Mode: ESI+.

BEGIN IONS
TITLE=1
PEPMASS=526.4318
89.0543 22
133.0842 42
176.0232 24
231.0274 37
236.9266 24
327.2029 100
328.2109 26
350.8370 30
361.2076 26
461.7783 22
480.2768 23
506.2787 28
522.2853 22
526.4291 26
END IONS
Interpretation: Ion formula C27H60NO8+; adduct and structure open. This scan alone may not settle the call. Some main peaks are unassigned, so the spectrum may be mixed. tR 9.4 min.

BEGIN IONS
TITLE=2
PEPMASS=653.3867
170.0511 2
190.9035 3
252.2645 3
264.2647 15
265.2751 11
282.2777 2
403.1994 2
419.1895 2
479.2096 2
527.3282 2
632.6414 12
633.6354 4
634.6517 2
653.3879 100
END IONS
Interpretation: Formula: undetermined. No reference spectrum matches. tR 14.2 min.

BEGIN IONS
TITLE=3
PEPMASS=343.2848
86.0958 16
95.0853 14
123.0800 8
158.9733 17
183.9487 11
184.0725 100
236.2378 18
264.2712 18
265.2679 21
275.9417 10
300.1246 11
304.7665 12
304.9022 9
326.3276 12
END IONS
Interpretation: Formula: undetermined. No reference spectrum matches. tR 9.8 min.

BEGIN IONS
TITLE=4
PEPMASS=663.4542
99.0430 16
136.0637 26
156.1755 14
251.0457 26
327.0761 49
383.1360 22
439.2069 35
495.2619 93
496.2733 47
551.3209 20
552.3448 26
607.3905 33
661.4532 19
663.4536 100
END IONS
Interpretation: Likely formula C42H63O4P ([M+H]+, ion C42H64O4P+). tR 13.1 min.

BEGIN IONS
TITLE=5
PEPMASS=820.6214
86.0977 10
125.0021 8
146.9800 9
155.1130 6
184.0722 100 C9H12O4+•
242.9549 5
290.0660 5
492.3427 7 C25H51NO6P+
531.2581 6
784.0482 6
816.5800 8
817.5815 6
818.6000 10
820.6198 14 precursor
END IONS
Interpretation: Ion formula probably C48H87NO7P+. tR 9.7 min.

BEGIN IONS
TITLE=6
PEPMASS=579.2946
264.8332 8
265.9384 8
282.9096 7
301.1416 100 C16H22NaO4+
302.1412 28
319.2234 8 C18H32NaO3+
335.1644 9 C22H23O3+
351.1414 12 C16H24NaO7+
369.1841 8 C24H26NaO2+
386.2540 8
402.8169 11
463.6912 9
544.0284 10
577.3551 11
END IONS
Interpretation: Ion formula probably C32H44NaO8+. This scan alone may not settle the call. tR 8.4 min.

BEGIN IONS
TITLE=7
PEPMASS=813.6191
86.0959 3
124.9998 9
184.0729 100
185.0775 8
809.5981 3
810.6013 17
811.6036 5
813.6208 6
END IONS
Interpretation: Likely the lipid PC 38:3 (C46H86NO8P, [M+H]+). The selected precursor is its M+1 isotope peak. tR 14.4 min.

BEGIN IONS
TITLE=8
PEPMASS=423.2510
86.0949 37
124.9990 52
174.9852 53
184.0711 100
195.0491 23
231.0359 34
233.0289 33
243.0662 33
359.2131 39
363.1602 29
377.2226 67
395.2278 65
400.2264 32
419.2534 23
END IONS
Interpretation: Formula: undetermined. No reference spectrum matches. tR 11.5 min.

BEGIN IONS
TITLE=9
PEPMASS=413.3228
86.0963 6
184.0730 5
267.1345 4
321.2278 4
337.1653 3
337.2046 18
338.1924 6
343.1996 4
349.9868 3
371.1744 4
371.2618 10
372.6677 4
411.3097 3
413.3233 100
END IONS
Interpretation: Formula: undetermined. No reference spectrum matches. tR 10.0 min.

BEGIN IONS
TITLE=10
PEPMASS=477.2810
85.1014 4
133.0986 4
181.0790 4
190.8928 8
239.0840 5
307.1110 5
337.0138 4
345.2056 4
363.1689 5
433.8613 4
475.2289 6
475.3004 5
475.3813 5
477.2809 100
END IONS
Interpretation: Formula: undetermined. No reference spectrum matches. tR 14.0 min.

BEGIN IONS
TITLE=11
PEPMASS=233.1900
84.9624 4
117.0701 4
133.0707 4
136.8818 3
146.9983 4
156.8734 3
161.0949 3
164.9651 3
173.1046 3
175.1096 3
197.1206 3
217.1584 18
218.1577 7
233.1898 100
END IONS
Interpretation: Ion formula probably C16H25O+. tR 8.7 min.

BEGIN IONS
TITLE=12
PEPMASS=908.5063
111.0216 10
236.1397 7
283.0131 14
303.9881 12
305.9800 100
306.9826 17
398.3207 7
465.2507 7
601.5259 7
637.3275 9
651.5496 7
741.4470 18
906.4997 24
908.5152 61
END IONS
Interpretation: Formula: undetermined. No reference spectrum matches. tR 14.1 min.

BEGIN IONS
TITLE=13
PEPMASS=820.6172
86.0970 5 C5H12N+
124.9988 8
184.0731 100 C5H15NO4P+
185.0783 5
820.6268 13 precursor
END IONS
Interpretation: Likely the lipid PC O-40:6 (C48H86NO7P, [M+H]+). This scan alone may not settle the call. tR 10.6 min.

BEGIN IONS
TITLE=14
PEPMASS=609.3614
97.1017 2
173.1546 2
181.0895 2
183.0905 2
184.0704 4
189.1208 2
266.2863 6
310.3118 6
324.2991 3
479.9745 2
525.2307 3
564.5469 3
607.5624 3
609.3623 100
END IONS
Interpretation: Formula: undetermined. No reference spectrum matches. tR 13.6 min.

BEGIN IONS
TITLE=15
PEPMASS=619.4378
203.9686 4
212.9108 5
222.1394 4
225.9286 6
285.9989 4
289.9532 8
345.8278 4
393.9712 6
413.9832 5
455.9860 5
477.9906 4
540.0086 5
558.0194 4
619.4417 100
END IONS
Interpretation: Ion formula probably C31H64NaO10+. This ion alone may not settle the call. tR 9.3 min.

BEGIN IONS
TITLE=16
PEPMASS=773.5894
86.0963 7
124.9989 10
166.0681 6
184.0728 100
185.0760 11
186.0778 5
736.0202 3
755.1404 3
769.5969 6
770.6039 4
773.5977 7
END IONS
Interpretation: Ion formula probably C43H83NO8P+. tR 8.6 min.

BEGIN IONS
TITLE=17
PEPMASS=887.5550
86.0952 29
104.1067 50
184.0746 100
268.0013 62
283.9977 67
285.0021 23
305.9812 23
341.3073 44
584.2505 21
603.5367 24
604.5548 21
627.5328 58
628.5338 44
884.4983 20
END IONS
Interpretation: Formula: undetermined. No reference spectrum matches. tR 12.7 min.

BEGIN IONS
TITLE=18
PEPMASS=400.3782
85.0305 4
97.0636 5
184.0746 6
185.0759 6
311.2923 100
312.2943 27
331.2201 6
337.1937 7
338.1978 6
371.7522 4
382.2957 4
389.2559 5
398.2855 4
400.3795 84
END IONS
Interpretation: Ion formula probably C24H50NO3+. tR 9.3 min.

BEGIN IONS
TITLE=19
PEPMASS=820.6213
86.0959 4 C5H12N+
124.9979 8
146.9821 4
184.0729 100 C5H15NO4P+
185.0769 11
807.5774 3
817.5867 4
818.5922 4
820.6173 19 precursor
END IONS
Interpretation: Likely formula C48H86NO7P ([M+H]+, ion C48H87NO7P+). Class: Glycerophospholipids. This scan alone may not settle the call. tR 10.1 min.

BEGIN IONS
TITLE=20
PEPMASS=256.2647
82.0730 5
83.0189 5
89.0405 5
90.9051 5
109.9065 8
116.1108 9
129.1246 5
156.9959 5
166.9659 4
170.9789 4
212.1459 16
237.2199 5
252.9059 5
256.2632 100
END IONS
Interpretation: Ion formula probably C16H34NO+. This scan alone may not settle the call. tR 9.7 min.

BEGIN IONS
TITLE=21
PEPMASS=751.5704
94.0493 4
104.1065 5 C5H14NO+
124.9999 11 C2H6O4P+
184.0737 100 C5H15NO4P+
185.0763 9
361.2659 4
397.7350 10
399.8102 4
609.5275 3
END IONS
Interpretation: A weak lead: SM 38:5;O2, C43H79N2O6P, [M+H]+. This scan alone may not settle the call. tR 9.2 min.

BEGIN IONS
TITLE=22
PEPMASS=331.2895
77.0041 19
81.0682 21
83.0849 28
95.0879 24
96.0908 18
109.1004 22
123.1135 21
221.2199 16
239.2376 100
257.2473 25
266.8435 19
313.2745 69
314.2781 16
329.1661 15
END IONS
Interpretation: Formula: undetermined. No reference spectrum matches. tR 9.8 min.

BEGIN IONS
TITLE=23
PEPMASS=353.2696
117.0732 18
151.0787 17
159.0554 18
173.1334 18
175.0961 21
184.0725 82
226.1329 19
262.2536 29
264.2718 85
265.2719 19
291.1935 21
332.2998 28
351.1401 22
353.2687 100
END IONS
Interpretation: Formula: undetermined. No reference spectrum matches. tR 9.8 min.

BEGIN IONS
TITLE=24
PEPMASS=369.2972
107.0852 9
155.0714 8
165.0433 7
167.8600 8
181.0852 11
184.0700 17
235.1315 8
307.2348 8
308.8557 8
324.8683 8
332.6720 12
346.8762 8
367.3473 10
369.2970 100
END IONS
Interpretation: Formula: undetermined. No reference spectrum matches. tR 10.1 min.

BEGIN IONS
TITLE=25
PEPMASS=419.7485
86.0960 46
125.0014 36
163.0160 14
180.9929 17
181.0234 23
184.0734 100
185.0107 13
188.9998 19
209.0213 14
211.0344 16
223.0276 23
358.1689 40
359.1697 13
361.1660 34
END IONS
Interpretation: Formula: undetermined. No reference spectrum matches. tR 11.6 min.

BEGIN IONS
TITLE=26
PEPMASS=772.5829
86.0969 4
124.9999 6 C2H6O4P+
184.0739 100 C5H15NO4P+
185.0780 4
768.5949 11
769.5925 6
770.5963 4
772.5839 14 precursor
END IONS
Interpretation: Ion formula C43H83NO8P+; adduct and structure open. Class: Glycerophospholipids. This scan alone may not settle the call. tR 8.9 min.

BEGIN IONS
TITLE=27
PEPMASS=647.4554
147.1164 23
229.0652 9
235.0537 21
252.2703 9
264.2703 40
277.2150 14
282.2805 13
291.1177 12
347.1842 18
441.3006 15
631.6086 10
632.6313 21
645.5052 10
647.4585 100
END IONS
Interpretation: Formula: undetermined. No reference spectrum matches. tR 14.1 min.

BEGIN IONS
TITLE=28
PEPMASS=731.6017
86.0946 12
107.0511 7
184.0734 100 C5H15NO4P+
191.9021 6
243.1239 8
307.3035 8
337.2787 33
338.2812 12
339.2886 12 C21H39O3+
369.1906 7
392.2931 8
589.5546 18
728.5680 11
728.6263 8
END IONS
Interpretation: Ion formula C41H84N2O6P+; adduct and structure open. Class: Sphingolipids. This scan alone may not settle the call. tR 14.4 min.

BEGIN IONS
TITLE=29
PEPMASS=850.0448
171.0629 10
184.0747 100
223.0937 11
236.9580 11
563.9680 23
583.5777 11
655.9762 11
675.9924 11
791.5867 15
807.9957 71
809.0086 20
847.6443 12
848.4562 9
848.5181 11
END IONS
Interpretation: Mass differences fit C3H6 to 807.9957. Formula: undetermined. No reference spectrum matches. tR 14.1 min.

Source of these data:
Mass spectrometer: maXis 4G
Sample: run type: blank
Study: Nobel twin study blood plasma
Keywords: blood, serum, twins, NAFLD, Cirrhosis
